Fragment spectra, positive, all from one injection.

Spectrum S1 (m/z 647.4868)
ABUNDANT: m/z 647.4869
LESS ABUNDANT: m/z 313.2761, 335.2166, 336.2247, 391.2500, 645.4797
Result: Best ion formula, uncertain: C37H68NaO7+. A better scan would help confirm this. Elutes at 10.2 min.

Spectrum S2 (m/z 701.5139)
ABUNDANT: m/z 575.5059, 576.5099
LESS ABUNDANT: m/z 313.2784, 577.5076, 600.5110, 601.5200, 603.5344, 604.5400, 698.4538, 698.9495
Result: Tentatively CCCCCC=CCC=CCCCCCCCC(=O)OCC(COP(=O)(O)OCC)OC(=O)CCCCCCCCCCCCCCC or a related isomer (C39H73O8P, [M+H]+). Likely class: Glycerophospholipids. Estimated probability 0.53. Elutes at 10.1 min.
Ranked candidates for C39H73O8P [M+H]+: 1-palmitoyl-2-linoleoyl-glycero-3-phosphoethanol, CCCCCC=CCC=CCCCCCCCC(=O)OC(COC(=O)CCCCCCCCCCCCCCC)COP(=O)(O)OCC 30%; CCCCCC=CCC=CCCCCCCCC(=O)OCC(COP(=O)(O)OCC)OC(=O)CCCCCCCCCCCCCCC 14%; CCCCCC=CCC=CCCCCCCCCCC(=O)OC(COC(=O)CCCCCCCCCCCCC)COP(=O)(O)OCC 4%; CCCCCCCC=CCCCCCCCC(=O)OCC(COP(=O)(O)OCC)OC(=O)CCCCCCCC=CCCCCCCC 3%; other 49%
Annotated peaks: m/z 575.5059 C37H67O4+; m/z 600.5110 C39H68O4+•; m/z 601.5200 C39H69O4+ (loss of H5O4P); m/z 603.5344 C39H71O4+ (loss of H3PO4)

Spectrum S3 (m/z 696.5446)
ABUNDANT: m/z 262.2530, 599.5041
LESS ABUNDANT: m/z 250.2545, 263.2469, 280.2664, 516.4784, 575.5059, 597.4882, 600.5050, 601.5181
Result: A weak lead: HexCer 34:3;O2, C40H73NO8, [M+H]+. Estimated probability 0.60. Elutes at 10.0 min.
Annotated peaks: m/z 250.2545 C17H32N+; m/z 262.2530 C18H32N+; m/z 516.4784 C34H62NO2+; m/z 575.5059 C37H67O4+; m/z 597.4882 C39H65O4+ (loss of CH9NO4); m/z 599.5041 C39H67O4+ (loss of CH7NO4); m/z 601.5181 C39H69O4+ (loss of CH5NO4)

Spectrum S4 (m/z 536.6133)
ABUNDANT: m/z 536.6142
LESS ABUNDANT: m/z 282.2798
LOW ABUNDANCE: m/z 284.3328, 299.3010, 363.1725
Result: Best ion formula, uncertain: C37H78N+. Elutes at 10.3 min.

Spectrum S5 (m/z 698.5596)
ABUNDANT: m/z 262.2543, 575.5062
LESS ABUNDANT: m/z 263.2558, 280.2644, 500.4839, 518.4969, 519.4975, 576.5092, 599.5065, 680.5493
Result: A weak lead: HexCer 34:2;O2, C40H75NO8, [M+H]+. Estimated probability 0.60. Elutes at 10.2 min.
Annotated peaks: m/z 262.2543 C18H32N+; m/z 280.2644 C18H34NO+; m/z 500.4839 C34H62NO+; m/z 518.4969 C34H64NO2+; m/z 575.5062 C37H67O4+; m/z 599.5065 C39H67O4+ (loss of CH9NO4); m/z 680.5493 C40H74NO7+ (loss of H2O)

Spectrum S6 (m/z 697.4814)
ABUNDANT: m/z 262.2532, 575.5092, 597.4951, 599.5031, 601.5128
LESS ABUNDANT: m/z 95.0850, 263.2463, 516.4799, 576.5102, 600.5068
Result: Composition C39H70O8P+; not identified further. A better scan would help confirm this. Elutes at 9.9 min.

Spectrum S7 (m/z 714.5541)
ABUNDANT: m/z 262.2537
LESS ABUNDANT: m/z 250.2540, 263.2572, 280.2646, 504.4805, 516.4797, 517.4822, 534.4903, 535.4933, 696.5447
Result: A weak lead: HexCer 34:2;O3, C40H75NO9, [M+H]+. Estimated probability 0.53. Elutes at 10.0 min.
Annotated peaks: m/z 250.2540 C17H32N+; m/z 262.2537 C18H32N+; m/z 280.2646 C18H34NO+; m/z 504.4805 C33H62NO2+; m/z 516.4797 C34H62NO2+; m/z 534.4903 C34H64NO3+; m/z 696.5447 C40H74NO8+ (loss of H2O)

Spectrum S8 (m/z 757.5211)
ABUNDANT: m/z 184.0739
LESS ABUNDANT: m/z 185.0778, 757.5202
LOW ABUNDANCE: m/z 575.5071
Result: Best ion formula, uncertain: C41H75NO9P+. Likely class: Glycerophospholipids. What was isolated is the M+1 isotope of that ion. Estimated probability 0.86. Elutes at 9.9 min.

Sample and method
Source given for the study: food metagenome
Instrument: maXis
Material: Pecans
Method: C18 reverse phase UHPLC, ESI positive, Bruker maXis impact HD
Extract: ethanol-water (19:1)
Setting: solid material, frozen
Food category: food_source_plant
Data set: GFOP - Food - Beverage - Data set 1
